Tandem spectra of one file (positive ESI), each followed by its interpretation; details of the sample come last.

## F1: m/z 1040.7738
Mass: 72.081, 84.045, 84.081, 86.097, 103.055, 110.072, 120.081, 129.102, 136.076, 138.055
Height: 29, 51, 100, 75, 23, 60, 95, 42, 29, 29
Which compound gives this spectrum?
Small ions: 138.055 C7H8NO2+, 136.076 C8H10NO+, 129.102 C6H13N2O+, 120.081 C8H10N+, 110.072 C5H8N3+, 103.055 C8H7+, 86.097 C5H12N+, 84.081 C5H10N+, 84.045 C4H6NO+, 72.081 C4H10N+. Commonly read as 136.076 (tyrosine immonium), 120.081 (phenylalanine immonium), 110.072 (histidine immonium), though other structures fit. Eluted at 5.4 min.

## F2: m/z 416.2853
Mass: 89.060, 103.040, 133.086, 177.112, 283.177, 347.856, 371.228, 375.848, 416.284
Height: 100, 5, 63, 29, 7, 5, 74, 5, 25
ann: C4H9O2+, C4H7O3+, C6H13O3+, C8H17O4+, C12H27O7+ loss of C6H15NO2, -, C16H35O9+ loss of C2H7N, -, C18H42NO9+ (precursor)
What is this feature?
Ion C18H42NO9+, likely [M+NH4]+ of C18H38O9; structure open. Likely class: Organooxygen compounds. Eluted at 3.0 min.
Candidates for C18H38O9 [M+NH4]+, with the chance of each: 3,6,9,12,15,18,21,24-octaoxahexacosan-1-ol, CCOCCOCCOCCOCCOCCOCCOCCOCCO 41% | other 59%

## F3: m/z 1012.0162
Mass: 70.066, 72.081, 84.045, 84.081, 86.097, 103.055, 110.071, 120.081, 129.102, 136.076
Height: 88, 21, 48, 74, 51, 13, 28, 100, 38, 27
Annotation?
Small ions: 136.076 C8H10NO+, 129.102 C6H13N2O+, 120.081 C8H10N+, 110.071 C5H8N3+, 103.055 C8H7+, 86.097 C5H12N+, 84.081 C5H10N+, 84.045 C4H6NO+, 72.081 C4H10N+, 70.066 C4H8N+. Commonly read as 136.076 (tyrosine immonium), 120.081 (phenylalanine immonium), 110.071 (histidine immonium), though other structures fit. Eluted at 5.0 min.

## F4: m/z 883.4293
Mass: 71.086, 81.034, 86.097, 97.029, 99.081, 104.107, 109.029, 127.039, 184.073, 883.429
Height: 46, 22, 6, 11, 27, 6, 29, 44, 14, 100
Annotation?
Small ions: 109.029 C6H5O2+, 104.107 C5H14NO+, 99.081 C6H11O+, 97.029 C5H5O2+, 86.097 C5H12N+, 81.034 C5H5O+, 71.086 C5H11+. Eluted at 8.7 min.

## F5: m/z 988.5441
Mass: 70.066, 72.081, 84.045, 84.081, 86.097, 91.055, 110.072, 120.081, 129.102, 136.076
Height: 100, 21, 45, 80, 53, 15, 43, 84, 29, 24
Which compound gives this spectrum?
Small ions: 136.076 C8H10NO+, 129.102 C6H13N2O+, 120.081 C8H10N+, 110.072 C5H8N3+, 91.055 C7H7+, 86.097 C5H12N+, 84.081 C5H10N+, 84.045 C4H6NO+, 72.081 C4H10N+, 70.066 C4H8N+. Commonly read as 136.076 (tyrosine immonium), 120.081 (phenylalanine immonium), 110.072 (histidine immonium), though other structures fit. Eluted at 4.9 min.

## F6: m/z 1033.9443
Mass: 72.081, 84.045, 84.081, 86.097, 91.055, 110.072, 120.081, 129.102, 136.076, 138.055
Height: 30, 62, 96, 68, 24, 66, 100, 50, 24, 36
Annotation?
Small ions: 138.055 C7H8NO2+, 136.076 C8H10NO+, 129.102 C6H13N2O+, 120.081 C8H10N+, 110.072 C5H8N3+, 91.055 C7H7+, 86.097 C5H12N+, 84.081 C5H10N+, 84.045 C4H6NO+, 72.081 C4H10N+. Commonly read as 136.076 (tyrosine immonium), 120.081 (phenylalanine immonium), 110.072 (histidine immonium), though other structures fit. Eluted at 5.1 min.

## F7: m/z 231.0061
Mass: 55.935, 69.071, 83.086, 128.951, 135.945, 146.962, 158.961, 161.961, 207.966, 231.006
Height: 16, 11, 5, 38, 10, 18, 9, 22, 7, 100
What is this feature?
Reads as inorganic or metal-containing ion. Eluted at 3.3 min.

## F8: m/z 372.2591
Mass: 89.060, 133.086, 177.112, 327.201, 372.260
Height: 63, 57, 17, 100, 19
ann: C4H9O2+, C6H13O3+, C8H17O4+ loss of C8H21NO4, -, C16H38NO8+ (precursor)
Best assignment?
Ion C16H38NO8+, likely [M+NH4]+ of C16H34O8; structure open. Eluted at 2.8 min.
Candidates for C16H34O8 [M+NH4]+, with the chance of each: CCOCCOCCOCCOCCOCCOCCOCCO 20% | other 80%

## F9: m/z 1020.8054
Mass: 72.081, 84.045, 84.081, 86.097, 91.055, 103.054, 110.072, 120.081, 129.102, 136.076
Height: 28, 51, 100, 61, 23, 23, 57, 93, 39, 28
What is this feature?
Small ions: 136.076 C8H10NO+, 129.102 C6H13N2O+, 120.081 C8H10N+, 110.072 C5H8N3+, 103.054 C8H7+, 91.055 C7H7+, 86.097 C5H12N+, 84.081 C5H10N+, 84.045 C4H6NO+, 72.081 C4H10N+. Commonly read as 136.076 (tyrosine immonium), 120.081 (phenylalanine immonium), 110.072 (histidine immonium), though other structures fit. Eluted at 4.5 min.

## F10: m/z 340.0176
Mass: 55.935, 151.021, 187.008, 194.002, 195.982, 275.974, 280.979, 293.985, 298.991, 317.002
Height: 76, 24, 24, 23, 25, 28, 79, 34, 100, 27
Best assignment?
Reads as iron adduct ion (FeC12H16N2O4S+). Eluted at 3.0 min.

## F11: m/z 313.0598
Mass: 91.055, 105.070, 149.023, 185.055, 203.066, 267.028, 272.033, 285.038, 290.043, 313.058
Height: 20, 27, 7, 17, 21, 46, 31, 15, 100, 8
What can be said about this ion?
Small ions: 105.070 C8H9+, 91.055 C7H7+. Commonly read as 91.055 (benzyl or tropylium), though other structures fit. Eluted at 3.1 min.

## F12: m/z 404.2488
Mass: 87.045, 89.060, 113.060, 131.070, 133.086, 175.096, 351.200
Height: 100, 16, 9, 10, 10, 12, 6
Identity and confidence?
Small ions: 133.086 C6H13O3+, 113.060 C6H9O2+, 89.060 C4H9O2+, 87.045 C4H7O2+. Commonly read as 89.060 (polyethylene glycol unit), though other structures fit. Eluted at 2.8 min.

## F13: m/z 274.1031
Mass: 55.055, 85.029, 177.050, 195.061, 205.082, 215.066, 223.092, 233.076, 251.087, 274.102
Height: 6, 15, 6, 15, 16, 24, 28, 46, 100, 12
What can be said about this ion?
Small ions: 85.029 C4H5O2+, 55.055 C4H7+. Eluted at 3.8 min.

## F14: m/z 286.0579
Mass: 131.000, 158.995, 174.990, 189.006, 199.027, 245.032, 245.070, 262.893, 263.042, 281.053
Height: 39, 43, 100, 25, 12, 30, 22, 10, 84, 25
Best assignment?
Reads as nickel adduct ion (NiC11H18NO4+). Eluted at 3.8 min.

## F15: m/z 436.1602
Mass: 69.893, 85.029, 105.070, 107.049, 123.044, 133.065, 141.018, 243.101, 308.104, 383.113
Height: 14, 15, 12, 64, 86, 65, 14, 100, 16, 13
ann: -, C4H5O2+, C8H9+, C7H7O+, C7H7O2+, C9H9O+, C6H5O4+, -, -, C21H19O7+ loss of 2 H2O + NH3
Best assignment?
Ion C21H26NO9+, likely [M+NH4]+ of C21H22O9; structure open. Eluted at 3.9 min.
Candidates for C21H22O9 [M+NH4]+, with the chance of each: Equol 7-O-glucuronide, O=C(O)C1OC(Oc2ccc3c(c2)OCC(c2ccc(O)cc2)C3)C(O)C(O)C1O 27% | Equol 4'-O-glucuronide, O=C(O)C1OC(Oc2ccc(C3COc4cc(O)ccc4C3)cc2)C(O)C(O)C1O 9% | other 64%

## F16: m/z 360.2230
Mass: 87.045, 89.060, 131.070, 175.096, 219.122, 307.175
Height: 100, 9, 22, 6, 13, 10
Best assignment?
Small ions: 131.070 C6H11O3+, 89.060 C4H9O2+, 87.045 C4H7O2+. Eluted at 2.5 min.

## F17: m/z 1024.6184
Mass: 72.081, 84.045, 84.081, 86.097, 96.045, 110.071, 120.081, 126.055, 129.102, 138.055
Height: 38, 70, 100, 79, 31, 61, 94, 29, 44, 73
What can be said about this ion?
Small ions: 129.102 C6H13N2O+, 120.081 C8H10N+, 110.071 C5H8N3+, 96.045 C5H6NO+, 86.097 C5H12N+, 84.081 C5H10N+, 84.045 C4H6NO+, 72.081 C4H10N+. Commonly read as 120.081 (phenylalanine immonium), 110.071 (histidine immonium), 86.097 (leucine or isoleucine immonium), though other structures fit. Eluted at 5.2 min.

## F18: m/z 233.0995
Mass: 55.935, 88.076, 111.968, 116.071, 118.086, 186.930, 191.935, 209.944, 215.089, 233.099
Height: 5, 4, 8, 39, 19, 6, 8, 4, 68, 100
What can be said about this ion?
Neutral losses: H2O to 215.089. Small ions: 116.071 C5H10NO2+, 88.076 C4H10NO+. Eluted at 0.6 min.

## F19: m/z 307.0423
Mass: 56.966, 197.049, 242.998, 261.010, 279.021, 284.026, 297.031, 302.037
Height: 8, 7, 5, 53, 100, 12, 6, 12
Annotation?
Reads as metal adduct ion. Eluted at 3.0 min.

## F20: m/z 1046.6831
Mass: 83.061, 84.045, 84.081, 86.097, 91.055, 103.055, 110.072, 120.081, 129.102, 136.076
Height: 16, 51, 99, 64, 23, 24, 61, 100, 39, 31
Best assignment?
Small ions: 136.076 C8H10NO+, 129.102 C6H13N2O+, 120.081 C8H10N+, 110.072 C5H8N3+, 103.055 C8H7+, 91.055 C7H7+, 86.097 C5H12N+, 84.081 C5H10N+, 84.045 C4H6NO+, 83.061 C4H7N2+. Commonly read as 136.076 (tyrosine immonium), 120.081 (phenylalanine immonium), 110.072 (histidine immonium), though other structures fit. Eluted at 4.6 min.

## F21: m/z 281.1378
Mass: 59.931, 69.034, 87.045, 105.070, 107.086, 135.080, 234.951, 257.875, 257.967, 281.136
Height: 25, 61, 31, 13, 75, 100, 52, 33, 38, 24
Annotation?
Neutral losses: C6H10O4 to 135.080. Small ions: 107.086 C8H11+, 105.070 C8H9+, 87.045 C4H7O2+, 69.034 C4H5O+. Tentative formulas, best first: C15H21O5+ 0.19. Eluted at 4.3 min.

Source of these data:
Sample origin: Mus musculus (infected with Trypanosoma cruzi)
Acquired on: Q Exactive
Preparation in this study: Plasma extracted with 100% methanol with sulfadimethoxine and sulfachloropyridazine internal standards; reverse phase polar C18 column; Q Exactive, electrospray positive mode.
Method: polar C18, positive mode, Q Exactive
Health: acute Chagas disease
Treatment: benznidazole
Material: blood plasma
Extract: methanol (100%)
Latitude and longitude as deposited: 35.19 N, 97.44 W
Data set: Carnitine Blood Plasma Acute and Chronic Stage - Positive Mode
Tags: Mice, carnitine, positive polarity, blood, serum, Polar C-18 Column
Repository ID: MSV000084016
